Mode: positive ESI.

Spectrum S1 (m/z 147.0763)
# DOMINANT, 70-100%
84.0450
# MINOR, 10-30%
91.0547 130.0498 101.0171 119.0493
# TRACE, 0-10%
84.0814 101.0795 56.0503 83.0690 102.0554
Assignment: [M+H]+ of C5H10N2O3, probably Glutamine, NC(=O)CCC(N)C(=O)O. Confidence 0.90. Collision energy 27.5.
Assigned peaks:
130.0498 = C5H8NO3+ (loss of NH3)
102.0554 = C4H8NO2+ (loss of CH3NO)
84.0450 = C4H6NO+ (loss of CH5NO2)
56.0503 = C3H6N+ (loss of C2H5NO3)
Structure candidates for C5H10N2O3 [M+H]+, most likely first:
0.90 Glutamine, NC(=O)CCC(N)C(=O)O
0.10 something else

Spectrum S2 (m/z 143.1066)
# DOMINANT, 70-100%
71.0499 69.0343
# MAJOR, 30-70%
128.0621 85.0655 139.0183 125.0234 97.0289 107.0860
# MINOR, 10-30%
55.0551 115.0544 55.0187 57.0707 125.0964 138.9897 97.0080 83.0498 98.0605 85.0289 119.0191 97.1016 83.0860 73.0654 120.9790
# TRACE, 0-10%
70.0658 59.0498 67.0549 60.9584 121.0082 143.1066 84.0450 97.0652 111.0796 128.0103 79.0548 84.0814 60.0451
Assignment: Ion formula probably C8H15O2+. This spectrum alone may not be enough to confirm it. Confidence 0.63. Collision energy 27.5.
Assigned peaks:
143.1066 = precursor
125.0964 = C8H13O+ (loss of H2O)
111.0796 = C7H11O+ (loss of CH4O)
107.0860 = C8H11+ (loss of 2 H2O)
97.1016 = C7H13+ (loss of CH2O2)
97.0652 = C6H9O+ (loss of C2H6O)
85.0655 = C5H9O+ (loss of C3H6O)
85.0289 = C4H5O2+ (loss of C4H10)
83.0860 = C6H11+ (loss of C2H4O2)
83.0498 = C5H7O+ (loss of C3H8O)
79.0548 = C6H7+ (loss of C2H8O2)
73.0654 = C4H9O+ (loss of C4H6O)
71.0499 = C4H7O+ (loss of C4H8O)
69.0343 = C4H5O+ (loss of C4H10O)
67.0549 = C5H7+ (loss of C3H8O2)
59.0498 = C3H7O+ (loss of C5H8O)
57.0707 = C4H9+ (loss of C4H6O2)
55.0551 = C4H7+ (loss of C4H8O2)
55.0187 = C3H3O+ (loss of C5H12O)

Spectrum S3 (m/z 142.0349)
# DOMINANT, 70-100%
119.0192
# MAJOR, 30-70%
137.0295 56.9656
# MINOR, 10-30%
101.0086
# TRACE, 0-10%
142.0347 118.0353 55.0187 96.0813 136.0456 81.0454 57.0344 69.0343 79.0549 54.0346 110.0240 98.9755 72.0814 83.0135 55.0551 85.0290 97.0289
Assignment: Reads as magnesium adduct ion (MgC4H8NO3+). Confidence 0.57. Collision energy 27.5.

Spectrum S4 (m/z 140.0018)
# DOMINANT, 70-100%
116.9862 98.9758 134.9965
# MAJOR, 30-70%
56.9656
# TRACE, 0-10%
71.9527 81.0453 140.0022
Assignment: Likely inorganic or metal-containing ion. Confidence 0.80. Collision energy 27.5.

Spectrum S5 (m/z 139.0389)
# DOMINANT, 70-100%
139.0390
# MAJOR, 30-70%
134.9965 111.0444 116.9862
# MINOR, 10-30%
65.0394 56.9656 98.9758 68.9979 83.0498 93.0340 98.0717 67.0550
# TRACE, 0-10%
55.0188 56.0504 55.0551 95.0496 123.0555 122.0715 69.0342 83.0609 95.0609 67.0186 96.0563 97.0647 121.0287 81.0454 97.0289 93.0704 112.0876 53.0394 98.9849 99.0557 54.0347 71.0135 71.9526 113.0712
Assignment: Ion C7H7O3+, likely [M+H]+ of C7H6O3; structure open. Collision energy 27.5.

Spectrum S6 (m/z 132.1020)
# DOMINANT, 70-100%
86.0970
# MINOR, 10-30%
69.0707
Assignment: [M+H]+ of C6H13NO2; probably Isoleucine, CCC(C)C(N)C(=O)O or a near isomer. Confidence 0.83. Collision energy 27.5.
Assigned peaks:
86.0970 = C5H12N+ (loss of CH2O2)
69.0707 = C5H9+ (loss of CH5NO2)
Structure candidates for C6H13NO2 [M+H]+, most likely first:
0.83 Isoleucine, CCC(C)C(N)C(=O)O
0.17 something else

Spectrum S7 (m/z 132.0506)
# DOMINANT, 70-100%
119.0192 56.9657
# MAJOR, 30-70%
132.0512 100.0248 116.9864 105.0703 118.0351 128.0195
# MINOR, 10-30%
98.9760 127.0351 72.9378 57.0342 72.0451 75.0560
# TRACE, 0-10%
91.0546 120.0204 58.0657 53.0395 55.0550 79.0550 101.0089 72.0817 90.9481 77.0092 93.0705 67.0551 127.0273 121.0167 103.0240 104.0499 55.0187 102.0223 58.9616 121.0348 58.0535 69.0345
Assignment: Reads as magnesium adduct ion (MgC3H10NO3+). Confidence 0.68. Collision energy 27.5.

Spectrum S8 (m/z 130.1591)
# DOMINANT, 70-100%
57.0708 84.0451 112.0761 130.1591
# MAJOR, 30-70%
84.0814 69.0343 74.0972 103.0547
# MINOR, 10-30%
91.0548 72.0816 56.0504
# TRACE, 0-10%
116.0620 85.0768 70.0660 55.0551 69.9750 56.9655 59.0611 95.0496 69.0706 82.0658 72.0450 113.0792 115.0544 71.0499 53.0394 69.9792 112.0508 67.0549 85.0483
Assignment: Ion formula probably C8H20N+. This spectrum alone may not be enough to confirm it. Much of the strong signal is not assigned to this ion. Collision energy 27.5.

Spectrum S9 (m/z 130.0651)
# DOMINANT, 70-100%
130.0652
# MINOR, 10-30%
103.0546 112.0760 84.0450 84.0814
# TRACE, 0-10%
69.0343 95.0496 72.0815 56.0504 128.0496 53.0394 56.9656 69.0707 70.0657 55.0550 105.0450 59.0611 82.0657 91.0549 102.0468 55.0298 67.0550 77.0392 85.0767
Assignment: Ion formula probably C9H8N+. This spectrum alone may not be enough to confirm it. Collision energy 27.5.

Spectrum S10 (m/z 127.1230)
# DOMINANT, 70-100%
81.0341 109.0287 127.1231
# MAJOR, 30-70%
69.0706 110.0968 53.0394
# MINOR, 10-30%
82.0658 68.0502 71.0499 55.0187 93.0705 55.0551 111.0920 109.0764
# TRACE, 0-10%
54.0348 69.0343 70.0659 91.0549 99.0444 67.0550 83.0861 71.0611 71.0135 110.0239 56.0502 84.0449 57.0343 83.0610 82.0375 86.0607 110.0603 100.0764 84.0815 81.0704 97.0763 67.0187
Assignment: The ion is C7H15N2+. Collision energy 27.5.

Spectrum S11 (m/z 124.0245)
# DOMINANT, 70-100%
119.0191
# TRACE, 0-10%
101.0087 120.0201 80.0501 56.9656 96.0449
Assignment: Reads as magnesium adduct ion (MgC4H6NO2+). Confidence 0.91. Collision energy 27.5.

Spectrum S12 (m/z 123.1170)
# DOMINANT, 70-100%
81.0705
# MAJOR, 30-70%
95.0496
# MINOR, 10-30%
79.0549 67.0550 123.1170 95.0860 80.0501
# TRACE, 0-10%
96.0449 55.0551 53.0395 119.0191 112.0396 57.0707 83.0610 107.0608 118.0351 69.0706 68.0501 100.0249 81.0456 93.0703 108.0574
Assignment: Ion formula probably C9H15+. This spectrum alone may not be enough to confirm it. Confidence 0.81. Collision energy 27.5.
Assigned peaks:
123.1170 = precursor
95.0860 = C7H11+ (loss of C2H4)
81.0705 = C6H9+ (loss of C3H6)
79.0549 = C6H7+ (loss of C3H8)
67.0550 = C5H7+ (loss of C4H8)
57.0707 = C4H9+ (loss of C5H6)
55.0551 = C4H7+ (loss of C5H8)
53.0395 = C4H5+ (loss of C5H10)

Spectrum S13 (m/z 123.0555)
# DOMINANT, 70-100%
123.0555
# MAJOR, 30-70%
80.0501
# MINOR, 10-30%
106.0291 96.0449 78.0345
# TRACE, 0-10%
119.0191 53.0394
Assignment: [M+H]+ of C6H6N2O, probably Nicotinamide, NC(=O)c1cccnc1. Likely class: Pyridines and derivatives. Confidence 0.88. Collision energy 27.5.
Assigned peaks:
123.0555 = precursor
106.0291 = C6H4NO+ (loss of NH3)
96.0449 = C5H6NO+ (loss of HCN)
80.0501 = C5H6N+ (loss of HNCO)
78.0345 = C5H4N+ (loss of CH3NO)
Structure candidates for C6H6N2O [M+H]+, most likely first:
0.88 Nicotinamide, NC(=O)c1cccnc1
0.12 something else

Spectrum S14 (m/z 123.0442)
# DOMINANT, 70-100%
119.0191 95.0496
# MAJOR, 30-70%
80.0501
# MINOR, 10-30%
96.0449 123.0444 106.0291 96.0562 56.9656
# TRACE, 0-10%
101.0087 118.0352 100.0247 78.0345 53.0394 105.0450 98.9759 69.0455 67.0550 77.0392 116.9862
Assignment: Ion C7H7O2+, likely [M+H]+ of C7H6O2; structure open. Much of the strong signal is not assigned to this ion. Collision energy 27.5.

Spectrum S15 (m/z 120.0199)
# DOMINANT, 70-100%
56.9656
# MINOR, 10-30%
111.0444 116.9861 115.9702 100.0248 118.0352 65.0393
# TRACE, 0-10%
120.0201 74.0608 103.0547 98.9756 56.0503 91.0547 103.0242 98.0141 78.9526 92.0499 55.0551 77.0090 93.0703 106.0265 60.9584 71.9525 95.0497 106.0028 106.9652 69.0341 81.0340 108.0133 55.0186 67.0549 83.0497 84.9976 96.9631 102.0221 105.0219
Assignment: Unknown. Collision energy 27.5.

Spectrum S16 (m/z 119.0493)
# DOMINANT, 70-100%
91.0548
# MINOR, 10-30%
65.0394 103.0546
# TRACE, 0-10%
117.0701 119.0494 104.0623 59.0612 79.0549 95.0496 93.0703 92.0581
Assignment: The ion is C8H7O+. Confidence 0.99. Collision energy 27.5.
Assigned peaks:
119.0494 = precursor
91.0548 = C7H7+ (loss of CO)
65.0394 = C5H5+ (loss of C3H2O)
Structure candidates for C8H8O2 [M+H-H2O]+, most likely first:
0.30 Phenylacetic acid, O=C(O)Cc1ccccc1
0.70 something else

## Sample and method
Organism listed for the study: Sesbania cannabina
Acquired on: Q Exactive
Project: Reference metabolome of Sesbania cannabina, several tissues, redundant spectra removed
